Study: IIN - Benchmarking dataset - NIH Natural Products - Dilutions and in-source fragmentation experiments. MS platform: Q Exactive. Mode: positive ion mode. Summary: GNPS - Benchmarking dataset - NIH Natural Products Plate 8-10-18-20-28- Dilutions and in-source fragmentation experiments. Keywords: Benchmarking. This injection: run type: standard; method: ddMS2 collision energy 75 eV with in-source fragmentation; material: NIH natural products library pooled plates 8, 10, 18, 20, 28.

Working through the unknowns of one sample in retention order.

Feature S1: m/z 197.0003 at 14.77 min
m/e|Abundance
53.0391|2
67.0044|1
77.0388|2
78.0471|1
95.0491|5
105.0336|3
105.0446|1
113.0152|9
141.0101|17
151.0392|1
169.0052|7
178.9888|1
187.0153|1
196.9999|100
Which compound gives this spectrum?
Precursor loses CO to 169.0052. Likely formula C9H5ClO3 ([M+H]+, ion C9H6ClO3+). (p = 0.73)

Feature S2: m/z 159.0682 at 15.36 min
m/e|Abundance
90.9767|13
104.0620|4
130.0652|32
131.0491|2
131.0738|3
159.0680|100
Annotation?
Precursor loses CO to 131.0738. Low-mass fragments fit 130.0652 C9H8N+. Possible markers: 130.0652 (indole methylene).

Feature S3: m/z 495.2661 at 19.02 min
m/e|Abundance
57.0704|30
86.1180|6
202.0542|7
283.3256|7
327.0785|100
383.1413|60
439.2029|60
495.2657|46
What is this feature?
Precursor loses C4H8 to 439.2029. Likely formula C30H39O4P ([M+H]+, ion C30H40O4P+). (p = 0.89).
Candidates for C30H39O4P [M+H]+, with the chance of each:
- 23% tris(4-tert-butylphenyl) phosphate, CC(C)(C)c1ccc(OP(=O)(Oc2ccc(C(C)(C)C)cc2)Oc2ccc(C(C)(C)C)cc2)cc1
- 8% Tris(tert-butylphenyl) phosphate, CC(C)(C)c1ccccc1OP(=O)(Oc1ccccc1C(C)(C)C)Oc1ccccc1C(C)(C)C
- 69% something else

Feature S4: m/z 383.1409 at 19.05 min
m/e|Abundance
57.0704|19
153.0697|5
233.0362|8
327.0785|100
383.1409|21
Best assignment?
Precursor loses C4H8 to 327.0785. Tentatively (2-tert-butylphenyl) diphenyl phosphate, CC(C)(C)c1ccccc1OP(=O)(Oc1ccccc1)Oc1ccccc1 or a related isomer (C22H23O4P, [M+H]+). (p = 0.51).
Candidates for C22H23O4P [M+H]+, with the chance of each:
- 31% (2-tert-butylphenyl) diphenyl phosphate, CC(C)(C)c1ccccc1OP(=O)(Oc1ccccc1)Oc1ccccc1
- 22% (4-tert-butylphenyl) diphenyl phosphate, CC(C)(C)c1ccc(OP(=O)(Oc2ccccc2)Oc2ccccc2)cc1
- 47% something else
